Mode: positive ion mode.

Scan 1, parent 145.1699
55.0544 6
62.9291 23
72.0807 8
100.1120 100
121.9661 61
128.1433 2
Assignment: Fragments: 100.1120 C6H14N+, 72.0807 C4H10N+, 55.0544 C4H7+. Best ion formula, uncertain: C8H21N2+. Likely class: Organonitrogen compounds. Elutes at 9.4 min.
Structure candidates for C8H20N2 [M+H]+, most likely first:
- 1-N,1-N,3-N,3-N-tetramethylbutane-1,3-diamine, CC(CCN(C)C)N(C)C: 0.10
- N',N'-dimethylhexane-1,6-diamine, CN(C)CCCCCCN: 0.07
- N,N'-diethylbutane-1,4-diamine, CCNCCCCNCC: 0.04
- other: 0.79

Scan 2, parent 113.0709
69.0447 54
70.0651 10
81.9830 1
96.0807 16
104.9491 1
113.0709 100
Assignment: Main product ions: 70.0651 C4H8N+, 69.0447 C3H5N2+. Likely OCCn1ccnc1 (C5H8N2O, [M+H]+). Likely class: Azoles. Elutes at 9.5 min.
Structure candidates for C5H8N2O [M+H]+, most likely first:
- OCCn1ccnc1: 0.75
- other: 0.25

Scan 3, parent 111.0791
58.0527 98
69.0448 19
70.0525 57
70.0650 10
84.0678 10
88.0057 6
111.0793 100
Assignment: Fragments with one fitting formula: 70.0650 C4H8N+, 69.0448 C3H5N2+. Elutes at 9.5 min.

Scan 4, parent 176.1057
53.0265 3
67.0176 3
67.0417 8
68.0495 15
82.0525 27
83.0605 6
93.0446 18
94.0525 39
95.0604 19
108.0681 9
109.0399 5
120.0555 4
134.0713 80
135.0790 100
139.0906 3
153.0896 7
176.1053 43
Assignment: Fragments with one fitting formula: 134.0713 C7H8N3+, 68.0495 C4H6N+. Elutes at 9.5 min.

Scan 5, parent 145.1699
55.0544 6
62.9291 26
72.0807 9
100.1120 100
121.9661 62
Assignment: Assigned ions: 100.1120 C6H14N+, 72.0807 C4H10N+. Ion C8H21N2+, likely [M+H]+ of C8H20N2; structure open. Likely class: Organonitrogen compounds. Elutes at 9.5 min.
Structure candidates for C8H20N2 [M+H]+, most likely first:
- 1-N,1-N,3-N,3-N-tetramethylbutane-1,3-diamine, CC(CCN(C)C)N(C)C: 0.10
- N',N'-dimethylhexane-1,6-diamine, CN(C)CCCCCCN: 0.07
- N,N'-diethylbutane-1,4-diamine, CCNCCCCNCC: 0.04
- other: 0.79

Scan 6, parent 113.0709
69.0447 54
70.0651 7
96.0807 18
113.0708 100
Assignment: Fragments: 70.0651 C4H8N+, 69.0447 C3H5N2+. Likely OCCn1ccnc1 (C5H8N2O, [M+H]+). Likely class: Azoles. Elutes at 9.5 min.
Structure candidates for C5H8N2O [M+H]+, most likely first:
- OCCn1ccnc1: 0.75
- other: 0.25

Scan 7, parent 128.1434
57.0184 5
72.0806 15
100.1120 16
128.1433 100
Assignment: Main product ions: 100.1120 C6H14N+, 72.0806 C4H10N+. Ion C8H18N+, likely [M+H]+ of C8H17N; structure open. Elutes at 9.5 min.

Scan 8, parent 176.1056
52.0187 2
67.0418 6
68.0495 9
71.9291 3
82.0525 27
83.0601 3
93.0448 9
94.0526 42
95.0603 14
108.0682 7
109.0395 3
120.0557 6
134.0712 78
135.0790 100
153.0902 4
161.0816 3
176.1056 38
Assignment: Fragments with one fitting formula: 134.0712 C7H8N3+, 120.0557 C6H6N3+, 68.0495 C4H6N+. Elutes at 9.6 min.

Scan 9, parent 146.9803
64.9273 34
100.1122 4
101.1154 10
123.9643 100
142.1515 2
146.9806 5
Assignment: Likely inorganic or metal-containing ion. Elutes at 9.6 min.

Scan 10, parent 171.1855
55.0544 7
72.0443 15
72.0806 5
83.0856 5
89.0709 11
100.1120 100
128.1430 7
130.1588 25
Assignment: Fragments: 130.1588 C8H20N+, 128.1430 C8H18N+, 100.1120 C6H14N+. Ion C10H23N2+, likely [M+H]+ of C10H22N2; structure open. Elutes at 9.6 min.

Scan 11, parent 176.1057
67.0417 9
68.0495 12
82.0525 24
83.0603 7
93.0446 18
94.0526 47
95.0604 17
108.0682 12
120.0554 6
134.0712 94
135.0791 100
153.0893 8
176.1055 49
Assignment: Fragments with one fitting formula: 134.0712 C7H8N3+, 120.0554 C6H6N3+, 68.0495 C4H6N+. Elutes at 9.6 min.

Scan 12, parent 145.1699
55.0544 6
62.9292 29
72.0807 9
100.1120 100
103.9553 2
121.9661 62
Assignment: Fragment formulas: 100.1120 C6H14N+, 72.0807 C4H10N+, 55.0544 C4H7+. Ion C8H21N2+, likely [M+H]+ of C8H20N2; structure open. Likely class: Organonitrogen compounds. Elutes at 9.6 min.
Structure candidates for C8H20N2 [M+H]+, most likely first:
- 1-N,1-N,3-N,3-N-tetramethylbutane-1,3-diamine, CC(CCN(C)C)N(C)C: 0.10
- N',N'-dimethylhexane-1,6-diamine, CN(C)CCCCCCN: 0.07
- N,N'-diethylbutane-1,4-diamine, CCNCCCCNCC: 0.04
- other: 0.79

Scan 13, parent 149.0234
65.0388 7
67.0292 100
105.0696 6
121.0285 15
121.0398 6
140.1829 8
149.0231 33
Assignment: Fragment formulas: 121.0285 C7H5O2+, 65.0388 C5H5+. Best ion formula, uncertain: C8H5O3+. Some main peaks are unassigned, so the spectrum may be mixed. Elutes at 9.6 min.

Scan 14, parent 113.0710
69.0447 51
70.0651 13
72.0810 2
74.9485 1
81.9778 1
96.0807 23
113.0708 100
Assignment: Fragment formulas: 70.0651 C4H8N+, 69.0447 C3H5N2+. Likely OCCn1ccnc1 (C5H8N2O, [M+H]+). Likely class: Azoles. Elutes at 9.6 min.
Structure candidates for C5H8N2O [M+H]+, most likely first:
- OCCn1ccnc1: 0.75
- other: 0.25

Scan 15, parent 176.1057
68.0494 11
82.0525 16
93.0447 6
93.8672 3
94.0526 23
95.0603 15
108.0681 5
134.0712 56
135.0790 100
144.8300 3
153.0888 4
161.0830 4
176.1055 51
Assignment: Fragments with one fitting formula: 134.0712 C7H8N3+, 68.0494 C4H6N+. Elutes at 9.7 min.

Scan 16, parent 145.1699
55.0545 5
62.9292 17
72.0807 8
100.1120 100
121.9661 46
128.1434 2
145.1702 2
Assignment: Fragment formulas: 100.1120 C6H14N+, 72.0807 C4H10N+, 55.0545 C4H7+. Best ion formula, uncertain: C8H21N2+. Likely class: Organonitrogen compounds. Elutes at 9.7 min.
Structure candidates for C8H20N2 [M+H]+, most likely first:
- 1-N,1-N,3-N,3-N-tetramethylbutane-1,3-diamine, CC(CCN(C)C)N(C)C: 0.10
- N',N'-dimethylhexane-1,6-diamine, CN(C)CCCCCCN: 0.07
- N,N'-diethylbutane-1,4-diamine, CCNCCCCNCC: 0.04
- other: 0.79

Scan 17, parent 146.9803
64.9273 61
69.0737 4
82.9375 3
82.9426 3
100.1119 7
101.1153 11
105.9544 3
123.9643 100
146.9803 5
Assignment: Likely inorganic or metal-containing ion. Elutes at 9.7 min.

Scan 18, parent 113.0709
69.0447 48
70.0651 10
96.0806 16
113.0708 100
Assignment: Peaks explained: 70.0651 C4H8N+, 69.0447 C3H5N2+. Likely OCCn1ccnc1 (C5H8N2O, [M+H]+). Likely class: Azoles. Elutes at 9.7 min.
Structure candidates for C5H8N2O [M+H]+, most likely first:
- OCCn1ccnc1: 0.75
- other: 0.25

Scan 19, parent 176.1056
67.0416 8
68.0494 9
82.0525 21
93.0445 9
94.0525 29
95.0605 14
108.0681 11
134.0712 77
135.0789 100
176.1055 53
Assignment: Fragments with one fitting formula: 134.0712 C7H8N3+, 68.0494 C4H6N+. Elutes at 9.7 min.

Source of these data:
Sample origin: Mus musculus
Acquired on: Q Exactive
Sample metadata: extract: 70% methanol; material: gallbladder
Data set: BAAT knockout mouse metabolome
Repository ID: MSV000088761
